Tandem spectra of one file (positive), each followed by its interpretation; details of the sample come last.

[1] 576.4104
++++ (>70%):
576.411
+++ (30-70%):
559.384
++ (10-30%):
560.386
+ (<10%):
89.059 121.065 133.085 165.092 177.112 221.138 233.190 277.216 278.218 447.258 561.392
[M+NH4]+ of C30H54O9, probably Anapoe-X-114, CC(C)(C)CC(C)(C)c1ccc(OCCOCCOCCOCCOCCOCCOCCOCCO)cc1. Confidence 0.75. Retention 12.0 min.
Chance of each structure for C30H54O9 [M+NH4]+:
Anapoe-X-114, CC(C)(C)CC(C)(C)c1ccc(OCCOCCOCCOCCOCCOCCOCCOCCO)cc1 0.75
CCCCCCCCc1ccc(OCCOCCOCCOCCOCCOCCOCCOCCO)cc1 0.04
not listed 0.21

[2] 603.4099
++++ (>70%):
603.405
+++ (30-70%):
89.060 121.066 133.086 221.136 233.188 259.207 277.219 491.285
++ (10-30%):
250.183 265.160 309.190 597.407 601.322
Tentative composition C32H59O10+. Retention 12.5 min.

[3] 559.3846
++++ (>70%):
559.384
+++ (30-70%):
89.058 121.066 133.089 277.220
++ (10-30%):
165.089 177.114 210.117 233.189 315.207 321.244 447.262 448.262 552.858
Tentative composition C30H55O9+. Retention 12.1 min.

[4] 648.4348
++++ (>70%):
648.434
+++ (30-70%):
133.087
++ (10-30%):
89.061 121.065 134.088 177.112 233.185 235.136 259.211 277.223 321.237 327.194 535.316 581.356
Tentative composition C34H63O11+. What was isolated is the M+1 isotope of that ion. Retention 12.2 min.

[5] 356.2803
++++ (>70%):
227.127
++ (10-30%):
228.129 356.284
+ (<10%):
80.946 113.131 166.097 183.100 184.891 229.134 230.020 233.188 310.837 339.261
[M+NH4]+ of C20H34O4, probably CC(C)(C)CC(C)(C)c1ccc(OCCOCCOCCO)cc1. This scan alone may not settle the call. Confidence 0.71. Retention 12.2 min.
Chance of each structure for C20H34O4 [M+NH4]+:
CC(C)(C)CC(C)(C)c1ccc(OCCOCCOCCO)cc1 0.71
not listed 0.29

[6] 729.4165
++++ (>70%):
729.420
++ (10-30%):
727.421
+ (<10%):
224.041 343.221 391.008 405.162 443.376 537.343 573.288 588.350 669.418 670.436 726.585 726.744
The ion is C36H66KO12+. This ion alone may not settle the call. Retention 12.5 min.

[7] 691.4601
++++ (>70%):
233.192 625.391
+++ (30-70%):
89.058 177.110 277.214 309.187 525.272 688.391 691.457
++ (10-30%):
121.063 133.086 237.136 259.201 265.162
Tentative composition C36H67O12+. This scan alone may not settle the call. Some main peaks are unassigned, so the spectrum may be mixed. Retention 12.5 min.

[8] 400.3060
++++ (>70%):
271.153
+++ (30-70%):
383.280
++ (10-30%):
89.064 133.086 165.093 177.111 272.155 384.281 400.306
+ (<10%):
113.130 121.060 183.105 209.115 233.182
Tentative composition C22H42NO5+. Confidence 0.87. Retention 12.2 min.

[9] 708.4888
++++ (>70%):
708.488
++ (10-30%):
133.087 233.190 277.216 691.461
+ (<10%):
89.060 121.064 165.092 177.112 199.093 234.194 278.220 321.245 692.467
[M+NH4]+ of C36H66O12; best candidate, uncertain: Octoxynol-11, CC(C)(C)CC(C)(C)c1ccc(OCCOCCOCCOCCOCCOCCOCCOCCOCCOCCOCCO)cc1. Confidence 0.50. Retention 12.0 min.
Chance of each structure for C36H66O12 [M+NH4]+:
Octoxynol-11, CC(C)(C)CC(C)(C)c1ccc(OCCOCCOCCOCCOCCOCCOCCOCCOCCOCCOCCO)cc1 0.50
CCCCCCCCc1ccc(OCCOCCOCCOCCOCCOCCOCCOCCOCCOCCOCCO)cc1 0.11
not listed 0.39

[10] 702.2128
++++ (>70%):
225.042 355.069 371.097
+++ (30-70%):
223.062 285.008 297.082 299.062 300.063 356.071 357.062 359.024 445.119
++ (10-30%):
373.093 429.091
Likely siloxane background ion. Confidence 0.95. Retention 12.0 min.

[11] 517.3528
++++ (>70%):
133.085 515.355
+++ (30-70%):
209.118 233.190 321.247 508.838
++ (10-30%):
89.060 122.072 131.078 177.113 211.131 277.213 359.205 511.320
Tentative composition C31H49O6+. This scan alone may not settle the call. Some main peaks are unassigned, so the spectrum may be mixed. Retention 12.5 min.

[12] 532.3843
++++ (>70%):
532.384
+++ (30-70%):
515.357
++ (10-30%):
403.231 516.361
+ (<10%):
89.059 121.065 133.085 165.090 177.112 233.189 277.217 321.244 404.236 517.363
[M+NH4]+ of C28H50O8, probably CC(C)(C)CC(C)(C)c1ccc(OCCOCCOCCOCCOCCOCCOCCO)cc1. Confidence 0.76. Retention 12.1 min.
Chance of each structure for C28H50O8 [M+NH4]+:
CC(C)(C)CC(C)(C)c1ccc(OCCOCCOCCOCCOCCOCCOCCO)cc1 0.76
CCCCCC(C)(C)c1ccc(OCCOCCOCCOCCOCCOCCOCCO)cc1 0.04
not listed 0.20

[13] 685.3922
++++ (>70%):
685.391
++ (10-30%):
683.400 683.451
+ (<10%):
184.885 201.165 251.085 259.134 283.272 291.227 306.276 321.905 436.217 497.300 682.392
Tentative composition C34H62KO11+. This ion alone may not settle the call. Retention 12.4 min.

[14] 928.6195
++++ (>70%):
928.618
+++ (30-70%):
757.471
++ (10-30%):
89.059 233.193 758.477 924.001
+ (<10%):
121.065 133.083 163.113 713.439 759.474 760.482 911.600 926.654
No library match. Formula: undetermined. Low-mass fragments fit 89.059 C4H9O2+. Often a marker: 89.059 (polyethylene glycol unit); isomers are possible. Retention 12.5 min.

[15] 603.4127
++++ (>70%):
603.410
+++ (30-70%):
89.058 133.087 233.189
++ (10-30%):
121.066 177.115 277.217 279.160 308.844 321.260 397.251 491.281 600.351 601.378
Tentative composition C32H59O10+. This scan alone may not settle the call. Retention 12.1 min.

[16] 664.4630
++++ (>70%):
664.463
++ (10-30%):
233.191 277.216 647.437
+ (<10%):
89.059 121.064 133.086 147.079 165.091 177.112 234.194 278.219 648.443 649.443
[M+NH4]+ of C34H62O11; best candidate, uncertain: Oxtoxynol-10, CC(C)(C)CC(C)(C)c1ccc(OCCOCCOCCOCCOCCOCCOCCOCCOCCOCCO)cc1. Confidence 0.60. Retention 12.6 min.
Chance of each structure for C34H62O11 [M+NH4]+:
Oxtoxynol-10, CC(C)(C)CC(C)(C)c1ccc(OCCOCCOCCOCCOCCOCCOCCOCCOCCOCCO)cc1 0.60
CCCCCCCCc1ccc(OCCOCCOCCOCCOCCOCCOCCOCCOCCOCCO)cc1 0.10
CCCCCC(C)(C)c1ccc(OCCOCCOCCOCCOCCOCCOCCOCCOCCOCCO)cc1 0.04
not listed 0.26

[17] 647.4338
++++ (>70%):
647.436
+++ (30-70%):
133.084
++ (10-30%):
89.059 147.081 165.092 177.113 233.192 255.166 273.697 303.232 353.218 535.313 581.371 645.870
Tentative composition C34H63O11+. This scan alone may not settle the call. Retention 12.3 min.

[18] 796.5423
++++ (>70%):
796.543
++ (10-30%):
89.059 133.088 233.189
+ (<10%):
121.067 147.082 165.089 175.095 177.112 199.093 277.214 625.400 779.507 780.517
The ion is C40H78NO14+. This scan alone may not settle the call. Confidence 0.95. Retention 12.1 min.

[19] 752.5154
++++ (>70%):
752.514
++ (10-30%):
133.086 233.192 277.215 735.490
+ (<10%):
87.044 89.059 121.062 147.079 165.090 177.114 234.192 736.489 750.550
The ion is C38H74NO13+. Confidence 0.99. Retention 12.1 min.

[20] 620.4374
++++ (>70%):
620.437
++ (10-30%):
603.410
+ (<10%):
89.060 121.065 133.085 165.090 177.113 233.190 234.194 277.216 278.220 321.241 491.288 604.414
[M+NH4]+ of C32H58O10; best candidate, uncertain: Igepal CA, CC(C)(C)CC(C)(C)c1ccc(OCCOCCOCCOCCOCCOCCOCCOCCOCCO)cc1. Confidence 0.60. Retention 12.4 min.
Chance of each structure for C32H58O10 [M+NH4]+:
Igepal CA, CC(C)(C)CC(C)(C)c1ccc(OCCOCCOCCOCCOCCOCCOCCOCCOCCO)cc1 0.60
CCCCCCCCc1ccc(OCCOCCOCCOCCOCCOCCOCCOCCOCCO)cc1 0.13
not listed 0.27

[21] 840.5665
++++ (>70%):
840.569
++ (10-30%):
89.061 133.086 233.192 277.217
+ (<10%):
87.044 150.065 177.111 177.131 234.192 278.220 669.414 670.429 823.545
Tentative composition C42H82NO15+. Retention 12.2 min.

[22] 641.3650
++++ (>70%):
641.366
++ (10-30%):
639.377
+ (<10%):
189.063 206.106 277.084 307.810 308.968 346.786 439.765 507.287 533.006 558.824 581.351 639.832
The ion is C32H58KO10+. This ion alone may not settle the call. Retention 12.3 min.

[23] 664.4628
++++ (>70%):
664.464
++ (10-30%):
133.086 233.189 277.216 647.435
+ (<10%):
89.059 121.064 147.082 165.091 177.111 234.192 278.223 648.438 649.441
[M+NH4]+ of C34H62O11; best candidate, uncertain: Oxtoxynol-10, CC(C)(C)CC(C)(C)c1ccc(OCCOCCOCCOCCOCCOCCOCCOCCOCCOCCO)cc1. Likely class: Benzene and substituted derivatives. Confidence 0.60. Retention 12.0 min.
Chance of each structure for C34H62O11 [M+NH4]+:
Oxtoxynol-10, CC(C)(C)CC(C)(C)c1ccc(OCCOCCOCCOCCOCCOCCOCCOCCOCCOCCO)cc1 0.60
CCCCCCCCc1ccc(OCCOCCOCCOCCOCCOCCOCCOCCOCCOCCO)cc1 0.10
CCCCCC(C)(C)c1ccc(OCCOCCOCCOCCOCCOCCOCCOCCOCCOCCO)cc1 0.04
not listed 0.26

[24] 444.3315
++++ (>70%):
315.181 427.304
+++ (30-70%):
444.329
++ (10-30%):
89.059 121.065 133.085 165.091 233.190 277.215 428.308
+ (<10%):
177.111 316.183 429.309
[M+NH4]+ of C24H42O6, probably CC(C)(C)CC(C)(C)c1ccc(OCCOCCOCCOCCOCCO)cc1. Likely class: Benzene and substituted derivatives. Confidence 0.74. Retention 12.1 min.
Chance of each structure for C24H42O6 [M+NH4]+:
CC(C)(C)CC(C)(C)c1ccc(OCCOCCOCCOCCOCCO)cc1 0.74
CCCCCC(C)(C)c1ccc(OCCOCCOCCOCCOCCO)cc1 0.05
not listed 0.21

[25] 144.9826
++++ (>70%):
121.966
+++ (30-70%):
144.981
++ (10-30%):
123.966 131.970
Likely inorganic or metal-containing ion. This scan alone may not settle the call. Confidence 0.78. Retention 12.2 min.

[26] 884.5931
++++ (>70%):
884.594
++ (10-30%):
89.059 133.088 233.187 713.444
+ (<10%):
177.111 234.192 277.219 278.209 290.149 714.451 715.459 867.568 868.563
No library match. Formula: undetermined. Precursor loses NH3 to 867.568. Low-mass fragments fit 89.059 C4H9O2+. Often a marker: 89.059 (polyethylene glycol unit); isomers are possible. Retention 12.3 min.

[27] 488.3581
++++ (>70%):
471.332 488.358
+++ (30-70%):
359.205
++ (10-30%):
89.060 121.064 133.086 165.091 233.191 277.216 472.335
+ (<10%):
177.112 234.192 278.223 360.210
[M+NH4]+ of C26H46O7, probably CC(C)(C)CC(C)(C)c1ccc(OCCOCCOCCOCCOCCOCCO)cc1. Confidence 0.76. Retention 12.1 min.
Chance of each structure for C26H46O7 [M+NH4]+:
CC(C)(C)CC(C)(C)c1ccc(OCCOCCOCCOCCOCCOCCO)cc1 0.76
not listed 0.24

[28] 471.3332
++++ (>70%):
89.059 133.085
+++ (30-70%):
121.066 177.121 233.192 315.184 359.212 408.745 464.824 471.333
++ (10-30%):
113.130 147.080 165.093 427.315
Tentative composition C26H47O7+. This scan alone may not settle the call. Some main peaks are unassigned, so the spectrum may be mixed. Retention 12.4 min.

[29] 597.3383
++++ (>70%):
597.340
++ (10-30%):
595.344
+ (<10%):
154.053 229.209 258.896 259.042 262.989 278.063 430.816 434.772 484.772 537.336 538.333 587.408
The ion is C30H54KO9+. This ion alone may not settle the call. Retention 12.5 min.

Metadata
Organism or sample type: Citrus sinensis
Acquired on: maXis 4G
Sample: material: leaf; extract: ethanol (100%)
Title: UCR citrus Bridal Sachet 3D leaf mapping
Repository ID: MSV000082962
